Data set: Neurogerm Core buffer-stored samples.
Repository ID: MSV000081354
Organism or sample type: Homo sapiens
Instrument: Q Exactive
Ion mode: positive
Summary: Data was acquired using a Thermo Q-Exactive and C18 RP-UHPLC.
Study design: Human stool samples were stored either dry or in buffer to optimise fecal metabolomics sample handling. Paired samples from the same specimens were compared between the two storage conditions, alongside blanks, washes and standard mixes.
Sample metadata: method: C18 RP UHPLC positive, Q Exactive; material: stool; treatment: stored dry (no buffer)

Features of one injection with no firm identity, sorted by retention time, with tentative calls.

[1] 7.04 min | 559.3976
++++ (> 70 %): m/z 559.3978 [C32H56NaO6+ (precursor)]
++ (10–30 %): m/z 207.0997 [C10H16NaO3+], 541.3875 [C32H54NaO5+ loss of H2O]
+ (≤ 10 %): m/z 59.0496 [C3H7O+], 81.0701 [C6H9+], 83.0854 [C6H11+], 89.0598, 95.0856 [C7H11+], 97.1007 [C7H13+], 140.0683, 159.8932, 165.0907 [C10H13O2+], 179.0684 [C8H12NaO3+], 184.0580, 207.1364 [C11H20NaO2+], 255.8121, 277.2152, 308.1946, 343.2214, 352.0428, 540.3696, 542.3880
Call: C32H56NaO6+; most likely C32H56O6 as [M+Na]+. No structure assigned. Another ion of the same compound would help confirm this.

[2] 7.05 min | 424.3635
++++ (> 70 %): m/z 355.2158
+++ (30–70 %): m/z 337.2045
++ (10–30 %): m/z 57.0704 [C4H9+], 69.0703 [C5H9+], 81.0702 [C6H9+], 89.0598, 95.0854 [C7H11+], 107.0856 [C8H11+], 109.1014 [C8H13+], 121.1013 [C9H13+], 123.1168 [C9H15+], 133.0861, 133.1013 [C10H13+], 135.1173 [C10H15+], 147.1170 [C11H15+], 149.1328 [C11H17+], 356.2178, 373.2242
+ (≤ 10 %): m/z 93.0700 [C7H9+], 119.0858 [C9H11+], 165.0910 [C10H13O2+], 239.1491 [C10H23O6+ loss of C12H27N]
Call: Ion formula C22H50NO6+; adduct and structure open. Likely class: Organooxygen compounds. This scan alone may not settle the call.

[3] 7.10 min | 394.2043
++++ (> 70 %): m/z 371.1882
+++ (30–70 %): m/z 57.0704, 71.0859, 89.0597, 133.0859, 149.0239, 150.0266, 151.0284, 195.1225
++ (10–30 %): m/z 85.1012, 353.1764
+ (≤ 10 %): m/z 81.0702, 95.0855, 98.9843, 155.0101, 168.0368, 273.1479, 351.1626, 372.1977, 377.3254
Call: Small ions: 133.0859 C6H13O3+, 95.0855 C7H11+, 89.0597 C4H9O2+, 85.1012 C6H13+, 81.0702 C6H9+, 71.0859 C5H11+, 57.0704 C4H9+. Often a marker: 133.0859 (polyethylene glycol unit), 89.0597 (polyethylene glycol unit); isomers are possible.

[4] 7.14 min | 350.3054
++++ (> 70 %): m/z 71.0859 [C5H11+], 99.0804 [C6H11O+], 107.0492 [C7H7O+], 151.0966, 231.2109 [C17H27+ loss of C5H13NO2], 350.3062 [C22H40NO2+ (precursor)]
+++ (30–70 %): m/z 57.0703 [C4H9+], 81.0700 [C6H9+], 85.0649 [C5H9O+], 89.0598, 93.0701 [C7H9+], 95.0856 [C7H11+], 109.1014 [C8H13+], 111.0803 [C7H11O+], 135.1171 [C10H15+], 147.1169 [C11H15+], 149.1327 [C11H17+], 277.2149 [C18H29O2+ loss of C4H11N]
++ (10–30 %): m/z 67.0546 [C5H7+], 83.0857 [C6H11+], 85.1013 [C6H13+], 107.0856 [C8H11+]
Call: Tentative composition C22H40NO2+.

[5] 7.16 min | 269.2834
++++ (> 70 %): m/z 57.0704 [C4H9+], 69.0702 [C5H9+], 83.0856 [C6H11+ loss of C12H26O], 97.1014 [C7H13+ loss of C11H24O]
+++ (30–70 %): m/z 55.0547 [C4H7+], 71.0858 [C5H11+ loss of C13H26O], 81.0700 [C6H9+ loss of C12H28O], 95.0856 [C7H11+ loss of C11H26O], 111.1170 [C8H15+ loss of C10H22O]
++ (10–30 %): m/z 67.0546 [C5H7+], 85.1013 [C6H13+ loss of C12H24O], 109.1012 [C8H13+ loss of C10H24O], 121.1012, 123.1167 [C9H15+ loss of C9H22O], 135.1167, 141.1277 [C9H17O+ loss of C9H20], 149.1321
+ (≤ 10 %): m/z 93.0699, 133.1012, 137.1333 [C10H17+ loss of C8H20O], 233.2258, 251.2369
Call: Tentatively the lipid FOH 18:1 (C18H36O, [M+H]+).

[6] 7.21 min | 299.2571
++++ (> 70 %): m/z 57.0704 [C4H9+], 71.0858 [C5H11+], 81.0699 [C6H9+], 83.0857 [C6H11+], 95.0855 [C7H11+], 97.1013 [C7H13+], 109.1013 [C8H13+ loss of C10H22O3]
+++ (30–70 %): m/z 62.0605, 67.0546 [C5H7+], 69.0702 [C5H9+], 111.1167 [C8H15+ loss of C10H20O3], 123.1169 [C9H15+ loss of C9H20O3], 133.1011 [C10H13+ loss of C8H22O3], 141.1276 [C9H17O+ loss of C9H18O2], 263.2370 [C18H31O+ loss of 2 H2O]
++ (10–30 %): m/z 55.0547 [C4H7+], 85.1015 [C6H13+], 107.0854 [C8H11+ loss of C10H24O3], 121.1015 [C9H13+ loss of C9H22O3], 135.1171 [C10H15+ loss of C8H20O3], 149.1325 [C11H17+ loss of C7H18O3], 245.2266 [C18H29+ loss of 3 H2O]
Call: C18H35O3+; most likely C18H34O3 as [M+H]+. No structure assigned. Likely class: Fatty Acyls.
Possible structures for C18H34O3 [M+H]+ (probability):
0.30 9-Oxooctadecanoic acid, CCCCCCCCCC(=O)CCCCCCCC(=O)O
0.05 10-Oxooctadecanoic acid, CCCCCCCCC(=O)CCCCCCCCC(=O)O
0.04 FA 18:1+1O, CCCCCCCCC1OC1CCCCCCCC(=O)O
0.61 not listed

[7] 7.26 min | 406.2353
++++ (> 70 %): m/z 151.0755 [C9H11O2+]
+++ (30–70 %): m/z 406.2352 [C24H33NNaO3+ (precursor)]
++ (10–30 %): m/z 152.0790, 191.1068 [C12H15O2+]
+ (≤ 10 %): m/z 177.0906, 192.1099, 205.1222 [C13H17O2+]
Call: Tentatively guineensine, CC(C)CNC(=O)C=CC=CCCCCCCC=Cc1ccc2c(c1)OCO2 or a related isomer (C24H33NO3, [M+Na]+). Likely class: Benzodioxoles. Another ion of the same compound would help confirm this.

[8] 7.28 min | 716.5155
++++ (> 70 %): m/z 103.0391 [C4H7O3+]
+++ (30–70 %): m/z 89.0598 [C4H9O2+]
++ (10–30 %): m/z 57.0704 [C4H9+], 71.0858 [C5H11+], 73.0651 [C4H9O+], 85.1013 [C6H13+], 87.0442 [C4H7O2+], 133.0861 [C6H13O3+]
+ (≤ 10 %): m/z 59.0496 [C3H7O+], 83.0858, 97.1012 [C7H13+], 103.0753 [C5H11O2+], 107.0705, 117.0912 [C6H13O2+], 131.0707 [C6H11O3+], 147.0655 [C6H11O4+], 163.0965, 177.1124 [C8H17O4+], 235.1184, 271.2635 [C17H35O2+], 306.2787 [C20H36NO+], 447.3468
Call: Tentatively CCCCCCCCCCCCCOCCOCCOCCOCCOCCOCCOCCOCCOCCOCCOCC(=O)O or a related isomer (C35H70O13, [M+NH4]+). Likely class: Carboxylic acids and derivatives.
Possible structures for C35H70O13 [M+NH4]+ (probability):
0.58 CCCCCCCCCCCCCOCCOCCOCCOCCOCCOCCOCCOCCOCCOCCOCC(=O)O
0.42 not listed

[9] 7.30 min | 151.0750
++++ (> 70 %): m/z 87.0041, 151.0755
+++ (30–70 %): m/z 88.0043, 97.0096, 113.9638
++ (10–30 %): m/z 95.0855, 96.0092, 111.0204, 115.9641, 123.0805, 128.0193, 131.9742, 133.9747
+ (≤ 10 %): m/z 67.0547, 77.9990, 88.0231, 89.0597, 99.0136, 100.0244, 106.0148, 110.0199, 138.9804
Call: Tentative composition C9H11O2+. The call may need more than this one scan. Much of the strong signal is not assigned to this ion.

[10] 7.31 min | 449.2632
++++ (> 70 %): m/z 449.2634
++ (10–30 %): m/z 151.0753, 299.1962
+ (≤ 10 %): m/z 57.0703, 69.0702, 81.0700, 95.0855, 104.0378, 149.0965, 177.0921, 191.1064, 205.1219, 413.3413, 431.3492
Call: Small ions: 149.0965 C10H13O+, 95.0855 C7H11+, 81.0700 C6H9+, 69.0702 C5H9+, 57.0703 C4H9+.

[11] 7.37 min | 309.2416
++++ (> 70 %): m/z 179.1432 [C12H19O+ loss of C7H14O2]
+++ (30–70 %): m/z 71.0858 [C5H11+], 81.0701 [C6H9+], 93.0700 [C7H9+], 99.0805 [C6H11O+], 135.1169 [C10H15+ loss of C9H18O3], 277.2159 [C18H29O2+ loss of CH4O]
++ (10–30 %): m/z 67.0546 [C5H7+], 79.0544 [C6H7+], 83.0857 [C6H11+], 95.0855 [C7H11+], 107.0856 [C8H11+], 121.1013 [C9H13+ loss of C10H20O3], 149.1324 [C11H17+ loss of C8H16O3], 151.1116 [C10H15O+ loss of C9H18O2], 161.1324 [C12H17+ loss of C7H16O3]
+ (≤ 10 %): m/z 69.0702 [C5H9+], 91.0542 [C7H7+], 105.0698 [C8H9+], 109.1012 [C8H13+], 119.0853 [C9H11+ loss of C10H22O3], 133.1010 [C10H13+ loss of C9H20O3]
Call: Tentatively the lipid FA 18:3;O methyl ester (C19H32O3, [M+H]+).

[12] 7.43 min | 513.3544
++++ (> 70 %): m/z 513.3567 [C30H50NaO5+ (precursor)]
++ (10–30 %): m/z 67.0546 [C5H7+], 69.0704 [C5H9+], 95.0854 [C7H11+], 151.0754 [C9H11O2+]
+ (≤ 10 %): m/z 55.0547 [C4H7+], 57.0702 [C4H9+], 71.0859 [C5H11+], 81.0700 [C6H9+], 83.0855 [C6H11+], 85.1014 [C6H13+], 97.1008 [C7H13+], 104.1323, 109.1012 [C8H13+], 111.1177 [C8H15+], 113.0966 [C7H13O+], 119.0852 [C9H11+], 123.1163 [C9H15+], 270.8666, 327.0658, 368.3835, 494.3960
Call: Tentative composition C30H50NaO5+. Another ion of the same compound would help confirm this.

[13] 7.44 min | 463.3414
++++ (> 70 %): m/z 165.0911 [C10H13O2+]
++ (10–30 %): m/z 81.0698 [C6H9+], 95.0854 [C7H11+], 149.0963 [C10H13O+], 223.0634, 225.0432, 299.0612, 333.2781 [C22H37O2+ loss of C6H10O3]
+ (≤ 10 %): m/z 69.0703 [C5H9+], 71.0858 [C5H11+], 93.0700 [C7H9+], 109.1013 [C8H13+], 119.0851 [C9H11+], 121.1014 [C9H13+], 149.1321 [C11H17+], 161.1326 [C12H17+], 163.1486 [C12H19+], 203.1064 [C13H15O2+], 300.0616, 409.3082 [C28H41O2+ loss of 3 H2O], 445.3257, 447.3497
Call: C28H47O5+; most likely C28H46O5 as [M+H]+. No structure assigned.

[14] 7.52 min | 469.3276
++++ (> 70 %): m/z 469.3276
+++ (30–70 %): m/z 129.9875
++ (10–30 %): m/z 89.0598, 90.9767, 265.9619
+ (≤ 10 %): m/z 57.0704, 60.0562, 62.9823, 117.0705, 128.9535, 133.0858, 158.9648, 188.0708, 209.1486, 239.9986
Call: Tentative composition C28H46NaO4+. The call may need more than this one scan.

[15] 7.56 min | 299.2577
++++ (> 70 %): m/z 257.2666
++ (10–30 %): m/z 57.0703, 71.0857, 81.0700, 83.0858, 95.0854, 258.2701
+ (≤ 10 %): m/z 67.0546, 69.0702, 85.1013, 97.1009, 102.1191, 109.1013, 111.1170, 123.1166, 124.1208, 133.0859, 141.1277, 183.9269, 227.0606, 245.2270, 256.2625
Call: Ion formula C18H35O3+; adduct and structure open. Much of the strong signal is not assigned to this ion.

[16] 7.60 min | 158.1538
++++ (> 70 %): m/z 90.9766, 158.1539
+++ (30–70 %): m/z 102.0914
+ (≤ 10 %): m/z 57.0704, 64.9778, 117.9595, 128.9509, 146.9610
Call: Tentative composition C9H20NO+. The call may need more than this one scan.

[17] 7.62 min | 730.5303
++++ (> 70 %): m/z 103.0389 [C4H7O3+]
+++ (30–70 %): m/z 89.0597 [C4H9O2+]
++ (10–30 %): m/z 57.0704 [C4H9+], 59.0496 [C3H7O+], 71.0858 [C5H11+], 85.1014 [C6H13+], 87.0441 [C4H7O2+], 103.0752 [C5H11O2+], 133.0859 [C6H13O3+], 147.0654 [C6H11O4+]
+ (≤ 10 %): m/z 69.0701, 73.0651 [C4H9O+], 83.0856, 97.1011, 111.1166, 117.0907 [C6H13O2+], 131.0697 [C6H11O3+], 147.1005, 177.1125, 191.0909, 235.1161, 447.3486
Call: Tentatively CCCCCCCCCCCCCCOCCOCCOCCOCCOCCOCCOCCOCCOCCOCCOCC(=O)O or a related isomer (C36H72O13, [M+NH4]+).
Possible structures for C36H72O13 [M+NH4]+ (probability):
0.38 CCCCCCCCCCCCCCOCCOCCOCCOCCOCCOCCOCCOCCOCCOCCOCC(=O)O
0.62 not listed

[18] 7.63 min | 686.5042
++++ (> 70 %): m/z 103.0389 [C4H7O3+]
+++ (30–70 %): m/z 89.0597 [C4H9O2+]
++ (10–30 %): m/z 57.0703 [C4H9+], 59.0495 [C3H7O+], 71.0858 [C5H11+], 85.1012 [C6H13+], 87.0441 [C4H7O2+], 103.0753 [C5H11O2+], 133.0860 [C6H13O3+], 147.0650 [C6H11O4+]
+ (≤ 10 %): m/z 69.0704, 73.0652 [C4H9O+], 83.0859, 97.1012 [C7H13+], 107.0703, 111.1170, 117.0909 [C6H13O2+], 131.0703, 147.1017, 177.1120 [C8H17O4+], 285.2784 [C18H37O2+], 447.3494
Call: Tentatively CCCCCCCCCCCCCCOCCOCCOCCOCCOCCOCCOCCOCCOCCOCC(=O)O or a related isomer (C34H68O12, [M+NH4]+). Likely class: Carboxylic acids and derivatives.
Possible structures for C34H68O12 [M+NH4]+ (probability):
0.64 CCCCCCCCCCCCCCOCCOCCOCCOCCOCCOCCOCCOCCOCCOCC(=O)O
0.36 not listed

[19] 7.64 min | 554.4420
++++ (> 70 %): m/z 81.0700 [C6H9+], 95.0856 [C7H11+]
+++ (30–70 %): m/z 67.0546 [C5H7+], 93.0699 [C7H9+], 109.1012 [C8H13+], 121.1009 [C9H13+], 123.1168 [C9H15+], 279.2321 [C18H31O2+], 501.3944 [C32H53O4+ loss of 2 H2O + NH3]
++ (10–30 %): m/z 69.0703 [C5H9+], 83.0857 [C6H11+], 107.0857 [C8H11+], 131.0858 [C10H11+], 133.1016 [C10H13+], 135.1171 [C10H15+], 137.1327 [C10H17+], 145.1014 [C11H13+], 149.1324 [C11H17+], 163.1484 [C12H19+], 447.3492, 465.3718 [C32H49O2+ loss of H11NO4], 519.4041 [C32H55O5+ loss of H2O + NH3]
Call: C32H60NO6+; most likely C32H56O6 as [M+NH4]+. No structure assigned.

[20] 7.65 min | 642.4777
++++ (> 70 %): m/z 103.0389 [C4H7O3+]
+++ (30–70 %): m/z 89.0597 [C4H9O2+]
++ (10–30 %): m/z 57.0703 [C4H9+], 59.0495 [C3H7O+], 71.0858 [C5H11+], 85.1012 [C6H13+], 87.0442 [C4H7O2+], 103.0753 [C5H11O2+], 133.0862 [C6H13O3+]
+ (≤ 10 %): m/z 69.0702, 73.0650 [C4H9O+], 83.0854 [C6H11+], 97.1012 [C7H13+], 107.0704, 111.1167, 117.0907 [C6H13O2+], 121.0862, 131.0700 [C6H11O3+], 147.0651 [C6H11O4+], 175.0972, 177.1118 [C8H17O4+], 285.2776
Call: Tentatively CCCCCCCCCCCCCCOCCOCCOCCOCCOCCOCCOCCOCCOCC(=O)O or a related isomer (C32H64O11, [M+NH4]+). Likely class: Carboxylic acids and derivatives.
Possible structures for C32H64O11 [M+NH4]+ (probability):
0.53 CCCCCCCCCCCCCCOCCOCCOCCOCCOCCOCCOCCOCCOCC(=O)O
0.06 CCCCCCCCCCOCCOCCOCCOCCOCCOCCOCCOCCOCC(=O)OC(C)(C)C
0.41 not listed

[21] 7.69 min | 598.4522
++++ (> 70 %): m/z 103.0390 [C4H7O3+]
+++ (30–70 %): m/z 71.0858 [C5H11+], 89.0597 [C4H9O2+]
++ (10–30 %): m/z 57.0703 [C4H9+], 59.0496 [C3H7O+], 133.0861 [C6H13O3+]
+ (≤ 10 %): m/z 62.9392, 85.1014 [C6H13+], 87.0437 [C4H7O2+], 101.0079, 105.8875, 131.0701 [C6H11O3+], 147.0652 [C6H11O4+], 180.1019 [C10H14NO2+], 200.9520, 302.3120
Call: Tentatively CCCCCCCCCCCCCCOCCOCCOCCOCCOCCOCCOCCOCC(=O)O or a related isomer (C30H60O10, [M+NH4]+). Likely class: Carboxylic acids and derivatives.
Possible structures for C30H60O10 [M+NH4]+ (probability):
0.57 CCCCCCCCCCCCCCOCCOCCOCCOCCOCCOCCOCCOCC(=O)O
0.43 not listed

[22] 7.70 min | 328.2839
++++ (> 70 %): m/z 279.2308 [C18H31O2+ loss of CH7NO]
+++ (30–70 %): m/z 81.0699 [C6H9+], 95.0857 [C7H11+]
++ (10–30 %): m/z 67.0546 [C5H7+], 69.0702 [C5H9+], 83.0856 [C6H11+], 97.1012 [C7H13+], 109.1013 [C8H13+], 139.1118 [C9H15O+ loss of C10H23NO2], 261.2209 [C18H29O+ loss of CH9NO2], 311.2567 [C19H35O3+ loss of NH3]
+ (≤ 10 %): m/z 68.9901, 79.0545 [C6H7+], 107.0857 [C8H11+], 119.0854 [C9H11+], 121.1012 [C9H13+], 123.1165 [C9H15+], 133.1014 [C10H13+ loss of C9H25NO3], 135.1168 [C10H15+ loss of C9H23NO3], 159.9896, 173.1336, 217.1425
Call: Tentatively the lipid FA 18:2;O methyl ester (C19H34O3, [M+NH4]+).
